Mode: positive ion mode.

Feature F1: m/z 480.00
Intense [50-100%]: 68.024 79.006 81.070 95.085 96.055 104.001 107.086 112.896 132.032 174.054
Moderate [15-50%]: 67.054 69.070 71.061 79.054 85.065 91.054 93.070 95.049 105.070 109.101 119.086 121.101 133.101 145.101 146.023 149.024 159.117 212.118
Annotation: Likely inorganic or metal-containing ion. A better scan would help confirm this. tR 1334 s.

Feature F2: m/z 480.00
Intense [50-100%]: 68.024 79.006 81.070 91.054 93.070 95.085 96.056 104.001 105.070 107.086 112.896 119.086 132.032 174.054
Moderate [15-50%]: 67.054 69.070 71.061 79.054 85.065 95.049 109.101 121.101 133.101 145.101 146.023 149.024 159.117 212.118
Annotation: Likely inorganic or metal-containing ion. A better scan would help confirm this. tR 1334 s.

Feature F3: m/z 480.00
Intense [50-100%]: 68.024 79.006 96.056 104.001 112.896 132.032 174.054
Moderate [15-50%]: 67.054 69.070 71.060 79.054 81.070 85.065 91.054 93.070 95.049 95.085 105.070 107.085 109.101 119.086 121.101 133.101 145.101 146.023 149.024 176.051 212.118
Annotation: Likely inorganic or metal-containing ion. A better scan would help confirm this. tR 1334 s.

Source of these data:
Species named by the depositors: Water
Method: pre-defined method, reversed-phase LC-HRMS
Material: river water passive sampler extract
